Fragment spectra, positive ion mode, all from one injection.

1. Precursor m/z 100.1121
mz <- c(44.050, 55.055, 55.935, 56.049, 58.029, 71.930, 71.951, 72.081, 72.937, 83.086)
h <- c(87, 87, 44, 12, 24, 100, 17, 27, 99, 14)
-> Likely formula C6H13N ([M+H]+, ion C6H14N+). Some main peaks are unassigned, so the spectrum may be mixed.

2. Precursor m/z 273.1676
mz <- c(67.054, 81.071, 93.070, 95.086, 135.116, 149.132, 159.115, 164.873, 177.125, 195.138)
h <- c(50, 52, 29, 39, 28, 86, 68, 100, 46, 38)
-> By mass alone: 95.086 C7H11+, 93.070 C7H9+, 81.071 C6H9+, 67.054 C5H7+.

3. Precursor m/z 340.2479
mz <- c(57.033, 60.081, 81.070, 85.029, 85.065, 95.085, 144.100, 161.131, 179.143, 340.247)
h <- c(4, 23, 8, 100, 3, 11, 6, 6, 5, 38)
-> Likely the lipid CAR 12:2 (C19H33NO4, [M+H]+).

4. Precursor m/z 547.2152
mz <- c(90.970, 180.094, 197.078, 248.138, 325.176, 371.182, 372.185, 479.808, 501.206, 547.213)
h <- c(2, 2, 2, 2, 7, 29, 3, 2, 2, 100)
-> Ion formula probably C26H36NaO11+.

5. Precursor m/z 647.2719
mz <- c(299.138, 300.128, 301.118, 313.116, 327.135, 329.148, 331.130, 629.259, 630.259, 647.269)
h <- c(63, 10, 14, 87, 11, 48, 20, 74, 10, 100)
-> Tentative formulas, best first: C37H40N2NaO7+ 0.73; C34H39N4O9+ 0.18. If right, neutral C37H40N2O7, [M+Na]+. Precursor loses H2O to 629.259.

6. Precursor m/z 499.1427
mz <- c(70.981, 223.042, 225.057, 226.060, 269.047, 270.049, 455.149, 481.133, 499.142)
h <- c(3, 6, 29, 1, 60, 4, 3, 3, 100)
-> Tentative formulas, best first: C27H23N4O4S+ 0.13.

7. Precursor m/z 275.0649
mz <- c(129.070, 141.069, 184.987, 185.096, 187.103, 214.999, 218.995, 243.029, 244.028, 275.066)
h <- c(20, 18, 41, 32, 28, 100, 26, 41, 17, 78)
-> Ion formula probably C14H12FN2OS+. A better scan would help confirm this. Some main peaks are unassigned, so the spectrum may be mixed.

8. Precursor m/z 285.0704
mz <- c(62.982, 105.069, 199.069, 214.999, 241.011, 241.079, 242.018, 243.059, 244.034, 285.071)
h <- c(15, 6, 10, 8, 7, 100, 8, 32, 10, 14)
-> Precursor loses C2H2O to 243.059, CO2 to 241.079, C3H2O3 to 199.069.

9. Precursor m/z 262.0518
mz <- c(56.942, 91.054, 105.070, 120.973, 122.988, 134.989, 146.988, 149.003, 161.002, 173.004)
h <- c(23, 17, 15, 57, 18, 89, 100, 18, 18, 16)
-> Reads as iron adduct ion (FeC12H16NO2+).

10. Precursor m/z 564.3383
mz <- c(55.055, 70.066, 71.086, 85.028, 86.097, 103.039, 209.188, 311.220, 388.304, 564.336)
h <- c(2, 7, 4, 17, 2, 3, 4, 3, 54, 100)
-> Precursor loses C6H8O6 to 388.304. By mass alone: 103.039 C4H7O3+, 85.028 C4H5O2+, 71.086 C5H11+, 70.066 C4H8N+.

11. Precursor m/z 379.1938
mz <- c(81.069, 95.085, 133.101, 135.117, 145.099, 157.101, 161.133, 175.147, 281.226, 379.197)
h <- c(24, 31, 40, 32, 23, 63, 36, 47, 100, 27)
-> Main product ions: 281.226 C21H29+, 175.147 C13H19+, 157.101 C12H13+. [M+H-H2O]+ of C21H32O5S; a weak lead is pregnenolone sulfate, CC(=O)C1CCC2C3CC=C4CC(OS(=O)(=O)O)CCC4(C)C3CCC12C or something close to it.
Candidates for C21H32O5S [M+H-H2O]+, with the chance of each: pregnenolone sulfate, CC(=O)C1CCC2C3CC=C4CC(OS(=O)(=O)O)CCC4(C)C3CCC12C (0.42); other (0.58)

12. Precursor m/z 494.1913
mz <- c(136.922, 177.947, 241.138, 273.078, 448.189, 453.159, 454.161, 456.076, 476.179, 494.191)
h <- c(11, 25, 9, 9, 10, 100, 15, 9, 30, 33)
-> Precursor loses H2O to 476.179.

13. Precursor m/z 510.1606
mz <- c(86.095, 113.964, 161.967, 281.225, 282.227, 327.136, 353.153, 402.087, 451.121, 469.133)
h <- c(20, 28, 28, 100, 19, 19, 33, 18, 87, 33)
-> No confident match or formula.

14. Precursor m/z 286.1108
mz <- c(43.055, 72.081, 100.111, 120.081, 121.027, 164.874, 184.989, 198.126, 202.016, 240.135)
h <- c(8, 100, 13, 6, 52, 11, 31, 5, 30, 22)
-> Fragment formulas: 202.016 C7H8NO4S+, 184.989 C7H5O4S+, 121.027 C7H5O2+, 72.081 C4H10N+. Likely probenecid, CCCN(CCC)S(=O)(=O)c1ccc(C(=O)O)cc1 (C13H19NO4S, [M+H]+). Likely class: Benzene and substituted derivatives.
Candidates for C13H19NO4S [M+H]+, with the chance of each: probenecid, CCCN(CCC)S(=O)(=O)c1ccc(C(=O)O)cc1 (0.83); 3-(dipropylsulfamoyl)benzoic acid, CCCN(CCC)S(=O)(=O)c1cccc(C(=O)O)c1 (0.12); other (0.05)

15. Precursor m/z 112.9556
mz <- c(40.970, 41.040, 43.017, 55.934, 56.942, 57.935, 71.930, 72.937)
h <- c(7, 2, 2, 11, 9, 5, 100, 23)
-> Likely inorganic or metal-containing ion.

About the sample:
Sample origin: Homo sapiens
Acquired on: 6545 Q-TOF LC/MS
Dataset: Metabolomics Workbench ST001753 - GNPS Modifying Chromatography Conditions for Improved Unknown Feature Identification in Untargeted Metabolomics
